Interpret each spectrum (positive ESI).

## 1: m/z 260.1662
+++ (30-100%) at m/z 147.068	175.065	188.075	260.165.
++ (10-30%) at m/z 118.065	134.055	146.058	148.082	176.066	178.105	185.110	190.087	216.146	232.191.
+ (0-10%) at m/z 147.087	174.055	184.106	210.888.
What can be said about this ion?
Composition C16H22NO2+; not identified further. Much of the strong signal is not assigned to this ion. It comes off at 9.3 min.

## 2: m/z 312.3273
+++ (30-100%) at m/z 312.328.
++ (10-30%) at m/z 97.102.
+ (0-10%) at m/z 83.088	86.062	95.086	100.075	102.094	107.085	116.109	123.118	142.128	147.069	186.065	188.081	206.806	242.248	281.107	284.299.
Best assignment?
Tentative composition C20H42NO+. A better scan would help confirm this. It comes off at 9.9 min.

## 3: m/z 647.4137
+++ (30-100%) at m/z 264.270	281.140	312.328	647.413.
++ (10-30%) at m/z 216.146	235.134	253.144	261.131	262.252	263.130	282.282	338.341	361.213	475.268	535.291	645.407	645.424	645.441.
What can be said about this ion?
Formula: undetermined. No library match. It comes off at 9.9 min.

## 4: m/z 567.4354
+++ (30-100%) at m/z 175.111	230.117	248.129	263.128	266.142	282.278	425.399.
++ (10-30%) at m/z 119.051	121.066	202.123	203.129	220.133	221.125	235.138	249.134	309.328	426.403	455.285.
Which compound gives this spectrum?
Formula: undetermined. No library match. It comes off at 9.9 min.

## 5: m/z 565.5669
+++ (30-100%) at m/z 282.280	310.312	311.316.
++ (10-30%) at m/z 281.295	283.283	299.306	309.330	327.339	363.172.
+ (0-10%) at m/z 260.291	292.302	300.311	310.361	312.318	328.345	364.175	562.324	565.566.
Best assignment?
Likely N-[2-(hexadecanoylamino)ethyl]octadecanamide, CCCCCCCCCCCCCCCCCC(=O)NCCNC(=O)CCCCCCCCCCCCCCC or a close isomer (C36H72N2O2, [M+H]+). Class: Fatty Acyls. Confidence 0.75. It comes off at 10.4 min.
Fragment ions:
  281.295: C18H37N2+
  282.280: C18H36NO+
  299.306: C18H39N2O+
  310.312: C20H40NO+
  327.339: C20H43N2O+
  565.566: precursor
Ranked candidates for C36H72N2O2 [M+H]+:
  N-[2-(hexadecanoylamino)ethyl]octadecanamide, CCCCCCCCCCCCCCCCCC(=O)NCCNC(=O)CCCCCCCCCCCCCCC, p=0.75
  something else, p=0.25

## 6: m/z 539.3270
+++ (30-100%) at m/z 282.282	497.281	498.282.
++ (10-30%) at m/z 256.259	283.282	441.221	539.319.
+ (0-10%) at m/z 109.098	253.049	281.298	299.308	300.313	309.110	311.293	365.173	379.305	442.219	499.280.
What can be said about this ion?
Tentative composition C31H49NaO4P+. This ion alone may not settle the call. It comes off at 10.4 min.

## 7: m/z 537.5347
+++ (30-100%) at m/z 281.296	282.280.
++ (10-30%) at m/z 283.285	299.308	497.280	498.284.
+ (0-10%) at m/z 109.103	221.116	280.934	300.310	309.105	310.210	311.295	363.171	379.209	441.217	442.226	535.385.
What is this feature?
[M+H]+ of C34H68N2O2; a weak lead is N-[2-(hexadecanoylamino)ethyl]hexadecanamide, CCCCCCCCCCCCCCCC(=O)NCCNC(=O)CCCCCCCCCCCCCCC or something close to it. A better scan would help confirm this. Confidence 0.56. It comes off at 10.4 min.
Fragment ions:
  281.296: C18H37N2+
  282.280: C18H36NO+
  299.308: C18H39N2O+
  311.295: C20H39O2+
Ranked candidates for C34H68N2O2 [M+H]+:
  N-[2-(hexadecanoylamino)ethyl]hexadecanamide, CCCCCCCCCCCCCCCC(=O)NCCNC(=O)CCCCCCCCCCCCCCC, p=0.56
  2-hexyl-N-[2-(2-hexyldecanoylamino)ethyl]decanamide, CCCCCCCCC(CCCCCC)C(=O)NCCNC(=O)C(CCCCCC)CCCCCCCC, p=0.03
  something else, p=0.41

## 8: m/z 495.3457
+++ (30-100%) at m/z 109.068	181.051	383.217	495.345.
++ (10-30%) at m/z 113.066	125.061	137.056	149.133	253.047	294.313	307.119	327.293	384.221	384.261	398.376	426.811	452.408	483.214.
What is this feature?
Fragments with one fitting formula: 149.133 C11H17+, 125.061 C7H9O2+. Formula: undetermined. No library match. It comes off at 10.4 min.

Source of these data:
Study organism: Homo sapiens
Mass spectrometer: maXis
Preparation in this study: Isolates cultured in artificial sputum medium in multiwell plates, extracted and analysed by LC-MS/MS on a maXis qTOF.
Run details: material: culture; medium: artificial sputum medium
Dataset: CF Strains ASM Media
